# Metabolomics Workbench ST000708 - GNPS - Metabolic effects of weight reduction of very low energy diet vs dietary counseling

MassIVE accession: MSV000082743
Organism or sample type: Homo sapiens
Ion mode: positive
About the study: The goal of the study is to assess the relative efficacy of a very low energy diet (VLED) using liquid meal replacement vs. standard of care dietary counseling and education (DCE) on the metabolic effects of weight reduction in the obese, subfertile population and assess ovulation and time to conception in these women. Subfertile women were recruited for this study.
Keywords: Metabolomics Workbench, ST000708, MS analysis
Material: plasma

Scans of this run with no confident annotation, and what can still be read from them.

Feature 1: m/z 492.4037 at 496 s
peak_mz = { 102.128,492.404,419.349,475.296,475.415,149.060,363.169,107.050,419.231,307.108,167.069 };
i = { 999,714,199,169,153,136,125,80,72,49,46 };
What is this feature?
Tentative formulas, best first: C30H54NO4+ (score 0.52, explains 41%). Top candidate: [M+H]+ of C30H53NO4. Under C30H54NO4+: fragments: 419.349 C27H47O3+, 149.060 C9H9O2+, 107.050 C7H7O+, 102.128 C6H16N+.

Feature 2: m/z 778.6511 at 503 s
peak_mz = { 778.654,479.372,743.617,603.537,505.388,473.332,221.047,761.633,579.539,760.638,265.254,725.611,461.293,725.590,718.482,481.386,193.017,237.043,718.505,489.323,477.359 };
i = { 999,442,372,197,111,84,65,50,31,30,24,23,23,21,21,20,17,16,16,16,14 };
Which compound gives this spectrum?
Tentative composition C47H88NO7+.
Peaks:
- m/z 778.654 C47H88NO7+ (precursor)
- m/z 743.617 C47H83O6+ loss of H2O + NH3
- m/z 725.611 C47H81O5+ loss of 2 H2O + NH3
- m/z 505.388 C31H53O5+
- m/z 481.386 C29H53O5+
- m/z 479.372 C29H51O5+

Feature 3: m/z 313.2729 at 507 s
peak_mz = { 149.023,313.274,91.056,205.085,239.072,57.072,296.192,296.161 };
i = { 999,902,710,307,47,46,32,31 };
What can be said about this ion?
The ion is C19H37O3+. This scan alone may not settle the call.

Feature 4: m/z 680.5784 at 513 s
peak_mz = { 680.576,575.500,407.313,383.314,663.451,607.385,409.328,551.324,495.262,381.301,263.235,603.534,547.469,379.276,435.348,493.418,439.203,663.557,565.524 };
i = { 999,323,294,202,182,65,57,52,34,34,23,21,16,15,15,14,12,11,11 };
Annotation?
Tentative formulas, best first: C41H78NO6+ (score 0.64, explains 55%). Under C41H78NO6+: main product ions: 603.534 C39H71O4+, 575.500 C37H67O4+, 547.469 C35H63O4+, 435.348 C27H47O4+, 407.313 C25H43O4+, 383.314 C23H43O4+, 381.301 C23H41O4+, 263.235 C18H31O+.

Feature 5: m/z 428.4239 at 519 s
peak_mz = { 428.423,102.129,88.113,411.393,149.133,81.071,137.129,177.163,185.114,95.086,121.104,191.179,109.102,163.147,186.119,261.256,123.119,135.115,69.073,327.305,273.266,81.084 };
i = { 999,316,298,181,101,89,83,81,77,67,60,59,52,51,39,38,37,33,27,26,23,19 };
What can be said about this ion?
Tentative composition C30H54N+. This scan alone may not settle the call.

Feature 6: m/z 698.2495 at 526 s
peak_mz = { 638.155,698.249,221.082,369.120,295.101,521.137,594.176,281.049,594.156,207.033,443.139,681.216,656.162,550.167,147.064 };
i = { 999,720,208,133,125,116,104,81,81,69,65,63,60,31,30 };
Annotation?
Reads as siloxane background ion. This scan alone may not settle the call. (p = 0.93)

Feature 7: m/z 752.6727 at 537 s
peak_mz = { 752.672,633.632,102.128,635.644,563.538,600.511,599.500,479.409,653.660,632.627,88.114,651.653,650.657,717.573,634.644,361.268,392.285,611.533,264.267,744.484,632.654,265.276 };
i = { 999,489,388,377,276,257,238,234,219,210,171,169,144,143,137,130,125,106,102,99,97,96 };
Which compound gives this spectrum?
The ion is C46H90NO6+. This scan alone may not settle the call.

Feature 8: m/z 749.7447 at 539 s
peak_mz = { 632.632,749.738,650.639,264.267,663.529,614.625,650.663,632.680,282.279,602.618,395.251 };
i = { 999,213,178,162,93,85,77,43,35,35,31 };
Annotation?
Tentative formulas, best first: C48H97N2O3+ (score 0.12, explains 34%).

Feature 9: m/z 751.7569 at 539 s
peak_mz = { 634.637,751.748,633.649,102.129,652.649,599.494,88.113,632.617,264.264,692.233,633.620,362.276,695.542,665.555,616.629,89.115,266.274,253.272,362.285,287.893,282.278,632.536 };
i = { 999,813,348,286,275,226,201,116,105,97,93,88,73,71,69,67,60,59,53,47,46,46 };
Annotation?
Tentatively the lipid Cer 48:2;O2 (C48H93NO3, [M+NH4]+). The selected precursor is its M+2 isotope peak. (p = 0.53)

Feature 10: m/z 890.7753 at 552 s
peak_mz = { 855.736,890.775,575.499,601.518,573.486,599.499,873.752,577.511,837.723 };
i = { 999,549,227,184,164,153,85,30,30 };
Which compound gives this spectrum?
The ion is C55H104NO7+.

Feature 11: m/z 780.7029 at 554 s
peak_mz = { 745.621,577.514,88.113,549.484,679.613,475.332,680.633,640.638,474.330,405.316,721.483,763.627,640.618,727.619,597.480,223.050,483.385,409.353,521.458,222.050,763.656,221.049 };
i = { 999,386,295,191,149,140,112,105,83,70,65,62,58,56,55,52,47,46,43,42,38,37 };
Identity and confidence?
The ion is C48H94NO6+. This scan alone may not settle the call.

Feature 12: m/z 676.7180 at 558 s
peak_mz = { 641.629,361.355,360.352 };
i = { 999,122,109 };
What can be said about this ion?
Reads as inorganic or metal-containing ion. (p = 0.80)

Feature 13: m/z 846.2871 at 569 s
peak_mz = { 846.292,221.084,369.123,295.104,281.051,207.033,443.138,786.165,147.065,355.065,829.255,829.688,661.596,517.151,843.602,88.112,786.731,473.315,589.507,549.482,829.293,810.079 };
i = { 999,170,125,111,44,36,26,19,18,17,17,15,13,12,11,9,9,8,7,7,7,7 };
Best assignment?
Reads as siloxane background ion. (p = 0.95)

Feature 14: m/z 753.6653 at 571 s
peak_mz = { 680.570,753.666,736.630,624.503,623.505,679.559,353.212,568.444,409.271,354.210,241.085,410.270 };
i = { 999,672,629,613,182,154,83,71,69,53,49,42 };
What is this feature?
Tentative composition C45H89N2O6+. This ion alone may not settle the call.

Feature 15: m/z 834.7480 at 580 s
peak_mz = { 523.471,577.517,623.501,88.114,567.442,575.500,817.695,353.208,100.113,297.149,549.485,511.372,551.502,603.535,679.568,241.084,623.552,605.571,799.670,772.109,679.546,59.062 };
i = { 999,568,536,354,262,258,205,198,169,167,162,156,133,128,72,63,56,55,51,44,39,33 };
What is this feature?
Tentative composition C52H100NO6+. (p = 0.63).
Peaks:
- m/z 603.535 C39H71O4+
- m/z 577.517 C37H69O4+
- m/z 575.500 C37H67O4+
- m/z 551.502 C35H67O4+
- m/z 549.485 C35H65O4+
- m/z 523.471 C33H63O4+

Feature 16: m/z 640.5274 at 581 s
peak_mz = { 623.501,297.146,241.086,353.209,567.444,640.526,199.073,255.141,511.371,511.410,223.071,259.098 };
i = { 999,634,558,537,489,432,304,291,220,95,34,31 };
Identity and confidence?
Tentative composition C41H70NO4+. This ion alone may not settle the call.

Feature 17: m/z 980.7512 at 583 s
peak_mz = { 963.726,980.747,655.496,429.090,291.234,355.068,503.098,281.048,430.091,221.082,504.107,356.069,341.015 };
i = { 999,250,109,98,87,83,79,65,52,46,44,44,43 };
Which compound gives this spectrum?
Tentative composition C58H103NNaO9+. This ion alone may not settle the call. (p = 0.71).
Peaks:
- m/z 980.747 C58H103NNaO9+ (precursor)
- m/z 963.726 C58H100NaO9+ loss of NH3
- m/z 655.496 C41H67O6+

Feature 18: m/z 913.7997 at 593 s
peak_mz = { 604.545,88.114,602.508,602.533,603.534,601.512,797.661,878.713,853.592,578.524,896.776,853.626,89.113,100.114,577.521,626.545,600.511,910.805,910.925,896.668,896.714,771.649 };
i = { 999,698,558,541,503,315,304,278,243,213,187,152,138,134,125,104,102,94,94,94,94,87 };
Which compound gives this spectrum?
The ion is C58H106NO6+. Likely class: Glycerolipids. The selected precursor is its M+1 isotope peak. (p = 0.96)

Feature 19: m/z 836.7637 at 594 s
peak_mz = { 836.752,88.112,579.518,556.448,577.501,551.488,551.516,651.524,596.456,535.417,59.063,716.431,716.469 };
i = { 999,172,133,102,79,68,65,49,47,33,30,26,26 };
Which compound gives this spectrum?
The ion is C52H102NO6+. This scan alone may not settle the call.

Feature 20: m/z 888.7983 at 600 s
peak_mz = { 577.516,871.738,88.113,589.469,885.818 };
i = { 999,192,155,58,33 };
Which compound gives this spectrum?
C56H106NO6+; most likely C56H102O6 as [M+NH4]+. No structure assigned. (p = 0.89).
Peaks:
- m/z 577.516 C37H69O4+

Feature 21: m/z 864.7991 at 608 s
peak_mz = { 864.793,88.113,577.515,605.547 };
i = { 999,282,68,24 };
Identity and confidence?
Tentative composition C54H106NO6+.

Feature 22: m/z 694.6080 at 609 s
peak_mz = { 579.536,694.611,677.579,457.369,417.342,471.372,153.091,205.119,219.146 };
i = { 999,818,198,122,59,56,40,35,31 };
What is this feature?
Tentative formulas, best first: C41H80N3O5+ (score 0.35, explains 75%).
